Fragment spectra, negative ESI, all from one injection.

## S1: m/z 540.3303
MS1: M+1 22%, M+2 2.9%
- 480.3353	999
Tentative composition C25H51NO9P-. This scan alone may not settle the call. Elutes at 5707 s. CE 35.

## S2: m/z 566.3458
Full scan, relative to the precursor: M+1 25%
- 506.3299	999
Tentative composition C27H53NO9P-. This scan alone may not settle the call. Elutes at 5702 s. CE 35.

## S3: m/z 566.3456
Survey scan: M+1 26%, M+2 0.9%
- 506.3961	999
Tentative composition C27H53NO9P-. This scan alone may not settle the call. Some main peaks are unassigned, so the spectrum may be mixed. Elutes at 5689 s. CE 35.

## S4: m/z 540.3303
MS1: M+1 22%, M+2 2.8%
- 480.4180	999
Tentative composition C25H51NO9P-. Some main peaks are unassigned, so the spectrum may be mixed. Elutes at 5691 s. CE 35.

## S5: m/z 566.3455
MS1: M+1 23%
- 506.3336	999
Composition C27H53NO9P-; not identified further. Elutes at 5697 s. CE 35.

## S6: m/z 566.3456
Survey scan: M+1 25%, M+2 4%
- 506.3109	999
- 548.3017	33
Tentative composition C27H53NO9P-. This scan alone may not settle the call. Some main peaks are unassigned, so the spectrum may be mixed. Elutes at 5705 s. CE 35.

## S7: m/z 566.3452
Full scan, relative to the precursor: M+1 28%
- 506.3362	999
Tentative composition C27H53NO9P-. This scan alone may not settle the call. Confidence 0.89. Elutes at 5694 s. CE 35.

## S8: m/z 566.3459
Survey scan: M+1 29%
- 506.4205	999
Tentative composition C27H53NO9P-. Some main peaks are unassigned, so the spectrum may be mixed. Elutes at 5699 s. CE 35.

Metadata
Listed for the study as a whole: Petroselinum crispum, blank sample
Mass spectrometer: LTQ-FT (Thermo Fisher Scientific)
This injection: treatment: cultivation shelf grown; tissue: root; cultivar: Paramount; organism: Petroselinum crispum
Data set: LC-MS analysis of parsley
Repository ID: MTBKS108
